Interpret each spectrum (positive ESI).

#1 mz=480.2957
	81.070 -> 135 "C6H9+"
	84.045 -> 150 "C4H6NO+"
	95.050 -> 132 "C6H7O+"
	95.086 -> 122 "C7H11+"
	107.086 -> 225 "C8H11+"
	109.102 -> 190 "C8H13+"
	116.071 -> 253 "C5H10NO2+"
	119.086 -> 274 "C9H11+"
	121.102 -> 132 "C9H13+"
	133.101 -> 138 "C10H13+"
	145.102 -> 139 "C11H13+"
	157.101 -> 131 "C12H13+"
	159.117 -> 152 "C12H15+"
	163.076 -> 127 "C10H11O2+"
	367.191 -> 126 "C23H27O4+"
	381.205 -> 188
	399.217 -> 168 "C24H31O5+ (C2H11NO2 lost)"
	409.198 -> 131
	427.212 -> 205
	445.222 -> 396
	462.286 -> 709 "C26H40NO6+ (H2O lost)"
	480.299 -> 999 "C26H42NO7+ (precursor)"
Best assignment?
Tentative composition C26H42NO7+. tR 503 s.

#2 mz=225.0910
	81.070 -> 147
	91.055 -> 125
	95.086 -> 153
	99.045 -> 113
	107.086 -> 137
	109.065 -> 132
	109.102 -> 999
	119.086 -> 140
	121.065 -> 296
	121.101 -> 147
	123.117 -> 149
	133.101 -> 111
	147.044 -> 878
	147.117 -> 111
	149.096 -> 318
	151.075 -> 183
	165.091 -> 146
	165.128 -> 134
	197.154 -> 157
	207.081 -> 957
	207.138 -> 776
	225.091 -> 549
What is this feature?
Composition C15H13O2+; not identified further. tR 503 s.

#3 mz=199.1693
	79.055 -> 143 "C6H7+"
	81.071 -> 847 "C6H9+"
	83.086 -> 94 "C6H11+"
	85.065 -> 126 "C5H9O+"
	93.070 -> 379 "C7H9+"
	95.086 -> 315 "C7H11+"
	97.102 -> 45 "C7H13+"
	99.081 -> 95 "C6H11O+"
	107.086 -> 827 "C8H11+ (C4H12O2 lost)"
	109.102 -> 91 "C8H13+ (C4H10O2 lost)"
	121.101 -> 677 "C9H13+ (C3H10O2 lost)"
	123.117 -> 513 "C9H15+ (C3H8O2 lost)"
	125.096 -> 63 "C8H13O+ (C4H10O lost)"
	135.117 -> 198 "C10H15+ (C2H8O2 lost)"
	139.112 -> 50 "C9H15O+ (C3H8O lost)"
	163.148 -> 999 "C12H19+ (2 H2O lost)"
	181.159 -> 53 "C12H21O+ (H2O lost)"
	199.169 -> 82 "C12H23O2+ (precursor)"
Best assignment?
C12H23O2+; most likely C12H22O2 as [M+H]+. No structure assigned. tR 508 s.

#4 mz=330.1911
	81.070 -> 116 "C6H9+"
	95.086 -> 178 "C7H11+"
	107.086 -> 146 "C8H11+"
	109.065 -> 137 "C7H9O+"
	109.102 -> 261 "C8H13+"
	111.081 -> 176 "C7H11O+"
	119.086 -> 157 "C9H11+"
	121.102 -> 166 "C9H13+"
	123.081 -> 190 "C8H11O+"
	137.096 -> 221 "C9H13O+"
	155.107 -> 263 "C9H15O2+"
	165.091 -> 660 "C10H13O2+"
	183.102 -> 159 "C10H15O3+"
	193.086 -> 319
	193.122 -> 248 "C12H17O2+"
	211.097 -> 565 "C11H15O4+"
	249.185 -> 228
	253.144 -> 155 "C14H21O4+ (C2H7NO2 lost)"
	267.196 -> 433
	295.155 -> 999 "C16H23O5+ (H2O + NH3 lost)"
	295.189 -> 119
	312.164 -> 142
Best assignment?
C16H28NO6+; most likely C16H24O6 as [M+NH4]+. No structure assigned. tR 520 s.

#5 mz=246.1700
	81.070 -> 224 "C6H9+"
	91.055 -> 105 "C7H7+"
	93.071 -> 144 "C7H9+"
	95.050 -> 85 "C6H7O+"
	95.086 -> 220 "C7H11+"
	107.086 -> 82 "C8H11+"
	109.065 -> 140 "C7H9O+"
	109.102 -> 218 "C8H13+"
	111.081 -> 372 "C7H11O+"
	113.060 -> 100 "C6H9O2+"
	119.086 -> 145 "C9H11+"
	127.076 -> 234 "C7H11O2+"
	133.102 -> 154 "C10H13+"
	137.060 -> 93
	147.117 -> 80 "C11H15+ (CH9NO4 lost)"
	149.133 -> 80 "C11H17+ (CH7NO4 lost)"
	155.070 -> 345
	173.081 -> 999 "C8H13O4+ (C4H11N lost)"
	175.148 -> 580
	193.159 -> 512
	211.133 -> 98 "C12H19O3+ (H2O + NH3 lost)"
	228.104 -> 133
Identity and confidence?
Tentative composition C12H24NO4+. tR 521 s.

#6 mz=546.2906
	83.050 -> 102 "C5H7O+"
	95.086 -> 60 "C7H11+"
	100.076 -> 135
	105.070 -> 68 "C8H9+"
	107.086 -> 77 "C8H11+"
	109.065 -> 96 "C7H9O+"
	121.101 -> 59 "C9H13+"
	133.102 -> 66 "C10H13+"
	142.886 -> 53
	145.101 -> 66 "C11H13+"
	153.056 -> 77 "C8H9O3+"
	153.091 -> 57 "C9H13O2+"
	157.101 -> 70 "C12H13+"
	173.096 -> 64 "C12H13O+"
	181.050 -> 112 "C9H9O4+"
	191.107 -> 92 "C12H15O2+"
	209.117 -> 420 "C12H17O3+"
	219.086 -> 105
	237.112 -> 999 "C13H17O4+"
	293.174 -> 392
	315.881 -> 54
	511.255 -> 441 "C26H39O10+ (H2O + NH3 lost)"
What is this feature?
Tentative composition C26H44NO11+. tR 524 s.

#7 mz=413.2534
	83.050 -> 111 "C5H7O+"
	85.029 -> 960 "C4H5O2+"
	93.070 -> 66 "C7H9+"
	105.071 -> 53 "C8H9+"
	107.086 -> 69 "C8H11+"
	109.065 -> 42 "C7H9O+"
	111.081 -> 43 "C7H11O+"
	119.086 -> 45 "C9H11+"
	133.101 -> 77 "C10H13+"
	137.096 -> 52 "C9H13O+"
	157.102 -> 50 "C12H13+"
	161.096 -> 99 "C11H13O+"
	173.134 -> 41 "C13H17+"
	175.112 -> 310 "C12H15O+"
	179.107 -> 43 "C11H15O2+"
	203.106 -> 112 "C13H15O2+"
	219.086 -> 169
	221.117 -> 999 "C13H17O3+"
	277.181 -> 87 "C17H25O3+"
	395.189 -> 47
	395.244 -> 615 "C22H35O6+ (H2O lost)"
Best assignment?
C22H37O7+; most likely C22H36O7 as [M+H]+. No structure assigned. tR 526 s.

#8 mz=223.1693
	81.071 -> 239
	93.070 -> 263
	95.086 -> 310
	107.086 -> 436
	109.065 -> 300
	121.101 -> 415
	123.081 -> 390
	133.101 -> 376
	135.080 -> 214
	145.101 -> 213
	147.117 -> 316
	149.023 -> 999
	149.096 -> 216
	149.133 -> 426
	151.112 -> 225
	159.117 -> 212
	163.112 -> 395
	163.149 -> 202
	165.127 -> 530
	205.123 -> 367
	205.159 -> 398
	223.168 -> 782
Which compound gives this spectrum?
Mass differences fit H2O to 205.159, C2H4O2 to 163.149. Small ions: 163.149 C12H19+, 163.112 C11H15O+, 151.112 C10H15O+, 149.133 C11H17+, 147.117 C11H15+, 135.080 C9H11O+, 123.081 C8H11O+, 121.101 C9H13+, 109.065 C7H9O+, 107.086 C8H11+, 95.086 C7H11+, 93.070 C7H9+, 81.071 C6H9+. tR 527 s.

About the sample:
Source given for the study: environmental samples
Instrument: Q Exactive
Preparation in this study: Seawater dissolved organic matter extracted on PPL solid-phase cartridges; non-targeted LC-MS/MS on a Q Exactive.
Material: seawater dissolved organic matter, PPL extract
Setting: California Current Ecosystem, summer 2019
Extract: PPL solid-phase extraction
Dataset: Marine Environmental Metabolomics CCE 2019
